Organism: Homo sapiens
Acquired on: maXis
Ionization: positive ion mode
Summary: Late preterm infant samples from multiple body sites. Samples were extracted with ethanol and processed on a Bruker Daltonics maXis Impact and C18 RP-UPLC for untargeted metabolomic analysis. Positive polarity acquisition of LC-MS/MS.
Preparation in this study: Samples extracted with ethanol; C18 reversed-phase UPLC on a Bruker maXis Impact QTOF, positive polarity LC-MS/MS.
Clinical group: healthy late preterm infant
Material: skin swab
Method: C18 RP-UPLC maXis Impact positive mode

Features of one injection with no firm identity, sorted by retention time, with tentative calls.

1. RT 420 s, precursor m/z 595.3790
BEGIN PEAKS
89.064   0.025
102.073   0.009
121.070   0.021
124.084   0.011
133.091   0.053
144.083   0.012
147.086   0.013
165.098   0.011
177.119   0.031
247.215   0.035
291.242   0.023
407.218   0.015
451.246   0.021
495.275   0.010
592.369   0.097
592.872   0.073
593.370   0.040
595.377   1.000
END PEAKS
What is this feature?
Best ion formula, uncertain: C31H56NaO9+. This scan alone may not settle the call.

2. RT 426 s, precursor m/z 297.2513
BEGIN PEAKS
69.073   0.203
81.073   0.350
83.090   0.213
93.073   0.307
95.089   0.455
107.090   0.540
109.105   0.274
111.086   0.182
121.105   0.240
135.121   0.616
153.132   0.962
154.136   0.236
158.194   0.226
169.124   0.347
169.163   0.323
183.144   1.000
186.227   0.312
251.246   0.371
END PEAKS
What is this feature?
Mass differences fit CH2O2 to 251.246. Formula: undetermined. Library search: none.

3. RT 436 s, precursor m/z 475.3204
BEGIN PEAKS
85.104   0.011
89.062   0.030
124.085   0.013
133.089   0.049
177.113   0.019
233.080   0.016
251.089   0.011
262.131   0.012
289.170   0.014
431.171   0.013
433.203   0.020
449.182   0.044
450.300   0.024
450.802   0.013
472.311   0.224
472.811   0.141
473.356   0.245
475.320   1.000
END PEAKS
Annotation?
Best ion formula, uncertain: C27H43N2O5+. The call may need more than this one scan.

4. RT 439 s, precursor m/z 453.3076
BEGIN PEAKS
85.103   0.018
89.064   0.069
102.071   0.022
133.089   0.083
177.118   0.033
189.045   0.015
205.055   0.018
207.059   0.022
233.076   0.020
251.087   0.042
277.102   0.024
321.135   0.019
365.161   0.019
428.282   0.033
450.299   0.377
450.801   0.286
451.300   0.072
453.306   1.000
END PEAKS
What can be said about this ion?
Best ion formula, uncertain: C22H45O9+. The call may need more than this one scan.

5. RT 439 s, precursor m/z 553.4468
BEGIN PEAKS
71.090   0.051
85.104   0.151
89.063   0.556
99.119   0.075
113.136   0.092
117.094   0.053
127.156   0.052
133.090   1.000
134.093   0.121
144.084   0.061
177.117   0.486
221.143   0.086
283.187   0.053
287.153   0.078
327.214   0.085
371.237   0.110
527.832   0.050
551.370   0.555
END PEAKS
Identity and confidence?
Best ion formula, uncertain: C28H61N2O8+. Another ion of the same compound would help confirm this. Much of the strong signal is not assigned to this ion.

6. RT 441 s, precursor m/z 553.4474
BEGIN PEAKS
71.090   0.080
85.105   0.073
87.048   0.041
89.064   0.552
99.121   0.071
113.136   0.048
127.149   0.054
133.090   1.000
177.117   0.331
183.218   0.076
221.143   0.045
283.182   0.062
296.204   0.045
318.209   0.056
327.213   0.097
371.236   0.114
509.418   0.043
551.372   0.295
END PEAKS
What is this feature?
Best ion formula, uncertain: C28H61N2O8+. Another ion of the same compound would help confirm this.

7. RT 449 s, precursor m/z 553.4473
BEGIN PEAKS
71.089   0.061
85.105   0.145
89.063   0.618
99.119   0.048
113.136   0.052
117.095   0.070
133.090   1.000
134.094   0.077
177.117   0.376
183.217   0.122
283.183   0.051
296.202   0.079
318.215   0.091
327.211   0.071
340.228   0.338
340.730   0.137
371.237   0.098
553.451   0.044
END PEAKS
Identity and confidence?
Best ion formula, uncertain: C28H61N2O8+. Another ion of the same compound would help confirm this. Much of the strong signal is not assigned to this ion.

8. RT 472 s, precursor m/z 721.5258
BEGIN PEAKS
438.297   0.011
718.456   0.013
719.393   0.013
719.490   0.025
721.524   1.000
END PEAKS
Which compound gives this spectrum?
Best ion formula, uncertain: C40H74NaO9+. Another ion of the same compound would help confirm this.

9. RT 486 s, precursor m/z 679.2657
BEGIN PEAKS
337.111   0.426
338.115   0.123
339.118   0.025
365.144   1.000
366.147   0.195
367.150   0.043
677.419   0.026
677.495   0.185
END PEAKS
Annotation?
Candidate ion formulas, none certain: C33H43O15+ (score 0.09, explains 81%). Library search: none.

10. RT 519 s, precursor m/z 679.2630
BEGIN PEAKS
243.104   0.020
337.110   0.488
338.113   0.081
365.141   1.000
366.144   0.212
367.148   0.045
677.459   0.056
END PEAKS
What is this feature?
Candidate ion formulas, none certain: C33H43O15+ (score 0.22, explains 89%). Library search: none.

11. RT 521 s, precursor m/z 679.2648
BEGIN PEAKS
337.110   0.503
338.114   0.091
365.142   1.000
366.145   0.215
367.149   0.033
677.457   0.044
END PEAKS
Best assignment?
Candidate ion formulas, none certain: C33H43O15+ (score 0.16, explains 94%). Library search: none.

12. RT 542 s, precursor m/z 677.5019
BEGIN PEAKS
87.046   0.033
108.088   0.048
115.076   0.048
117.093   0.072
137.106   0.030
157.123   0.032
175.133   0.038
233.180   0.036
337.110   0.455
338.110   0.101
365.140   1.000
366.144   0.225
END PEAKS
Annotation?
Best ion formula, uncertain: C37H70N2NaO7+. This scan alone may not settle the call.

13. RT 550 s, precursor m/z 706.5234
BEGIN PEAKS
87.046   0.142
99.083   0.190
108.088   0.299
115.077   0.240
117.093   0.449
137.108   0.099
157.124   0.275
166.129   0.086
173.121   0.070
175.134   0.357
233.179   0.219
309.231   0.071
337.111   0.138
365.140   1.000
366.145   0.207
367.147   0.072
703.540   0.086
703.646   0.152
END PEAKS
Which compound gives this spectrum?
Best ion formula, uncertain: C41H73NO6P+. Another ion of the same compound would help confirm this.

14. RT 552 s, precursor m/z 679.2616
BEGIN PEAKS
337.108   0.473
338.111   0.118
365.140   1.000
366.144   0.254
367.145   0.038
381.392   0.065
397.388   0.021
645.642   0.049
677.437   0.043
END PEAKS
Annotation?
Candidate ion formulas, none certain: C33H43O15+ (score 0.47, explains 75%). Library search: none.

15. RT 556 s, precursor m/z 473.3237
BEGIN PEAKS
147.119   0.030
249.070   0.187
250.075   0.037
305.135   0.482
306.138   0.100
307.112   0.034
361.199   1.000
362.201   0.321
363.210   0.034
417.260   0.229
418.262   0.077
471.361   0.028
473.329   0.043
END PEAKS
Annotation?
Composition C29H46O3P+; not identified further. This scan alone may not settle the call. Much of the strong signal is not assigned to this ion.

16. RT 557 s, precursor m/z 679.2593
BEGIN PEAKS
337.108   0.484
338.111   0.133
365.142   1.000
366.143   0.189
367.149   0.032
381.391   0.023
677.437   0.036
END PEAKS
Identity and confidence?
Candidate ion formulas, none certain: C33H43O15+ (score 0.28, explains 85%). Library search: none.

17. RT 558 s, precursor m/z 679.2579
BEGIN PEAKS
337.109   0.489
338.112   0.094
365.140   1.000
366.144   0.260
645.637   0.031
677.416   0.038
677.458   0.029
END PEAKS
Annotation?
Candidate ion formulas, none certain: C33H43O15+ (score 0.24, explains 82%); C40H39O10+ (score 0.14, explains 82%). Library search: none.

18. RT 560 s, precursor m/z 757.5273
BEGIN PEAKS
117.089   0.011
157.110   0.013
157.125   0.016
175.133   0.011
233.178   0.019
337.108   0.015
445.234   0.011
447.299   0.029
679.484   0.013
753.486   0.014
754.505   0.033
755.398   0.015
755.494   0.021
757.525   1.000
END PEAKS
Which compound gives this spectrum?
Best ion formula, uncertain: C42H75N2NaO6P+. Another ion of the same compound would help confirm this.

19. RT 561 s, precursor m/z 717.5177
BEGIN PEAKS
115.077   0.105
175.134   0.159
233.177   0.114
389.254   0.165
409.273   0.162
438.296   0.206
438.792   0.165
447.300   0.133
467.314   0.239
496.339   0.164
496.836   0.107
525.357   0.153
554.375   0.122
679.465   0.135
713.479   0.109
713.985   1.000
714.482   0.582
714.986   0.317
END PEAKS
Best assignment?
Fragments with one fitting formula: 115.077 C6H11O2+. Formula: undetermined. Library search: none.

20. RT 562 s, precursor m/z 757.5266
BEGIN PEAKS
157.101   0.008
175.134   0.011
291.220   0.007
337.110   0.015
389.253   0.013
447.292   0.018
505.340   0.010
563.384   0.014
621.423   0.014
679.474   0.009 C36H69N2NaO6P+ loss of C6H6
680.467   0.008
754.500   0.013
755.466   0.013
757.526   1.000 C42H75N2NaO6P+ precursor
END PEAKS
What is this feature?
Best ion formula, uncertain: C42H75N2NaO6P+. Another ion of the same compound would help confirm this. Estimated probability 0.85.

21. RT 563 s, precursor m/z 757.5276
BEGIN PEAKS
117.094   0.009
157.125   0.006
175.136   0.010
186.126   0.012
244.163   0.006
331.208   0.007
389.252   0.009
447.297   0.010
505.339   0.009
563.386   0.010
564.383   0.007
621.422   0.008
679.475   0.006 C36H69N2NaO6P+ loss of C6H6
738.521   0.005
755.460   0.010
757.527   1.000 C42H75N2NaO6P+ precursor
END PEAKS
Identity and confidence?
Best ion formula, uncertain: C42H75N2NaO6P+. Another ion of the same compound would help confirm this. Estimated probability 0.88.

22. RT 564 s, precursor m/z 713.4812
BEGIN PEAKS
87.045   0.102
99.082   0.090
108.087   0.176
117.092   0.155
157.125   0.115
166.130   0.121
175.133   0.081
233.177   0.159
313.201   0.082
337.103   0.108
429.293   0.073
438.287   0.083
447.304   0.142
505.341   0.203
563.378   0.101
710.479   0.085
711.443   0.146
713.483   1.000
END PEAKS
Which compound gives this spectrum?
Fragments with one fitting formula: 87.045 C4H7O2+. Formula: undetermined. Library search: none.

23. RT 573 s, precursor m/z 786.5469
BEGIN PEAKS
117.094   0.013
157.101   0.009 C12H13+
175.133   0.011 C9H19O3+
337.110   0.013
389.257   0.011
447.302   0.011
505.342   0.008
563.378   0.016
621.428   0.013
622.427   0.009
679.480   0.009
786.548   1.000 C44H78NNaO7P+ precursor
END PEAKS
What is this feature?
Best ion formula, uncertain: C44H78NNaO7P+. Another ion of the same compound would help confirm this. Estimated probability 0.64.

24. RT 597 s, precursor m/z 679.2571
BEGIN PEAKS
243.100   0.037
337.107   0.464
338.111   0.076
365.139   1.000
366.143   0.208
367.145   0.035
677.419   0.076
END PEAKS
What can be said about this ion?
Candidate ion formulas, none certain: C33H43O15+ (score 0.26, explains 91%); C31H44NaO15+ (score 0.08, explains 91%). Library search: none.

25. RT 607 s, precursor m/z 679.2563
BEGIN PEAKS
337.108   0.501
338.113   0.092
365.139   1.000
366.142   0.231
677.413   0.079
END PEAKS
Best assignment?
Candidate ion formulas, none certain: C33H43O15+ (score 0.12, explains 90%). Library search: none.
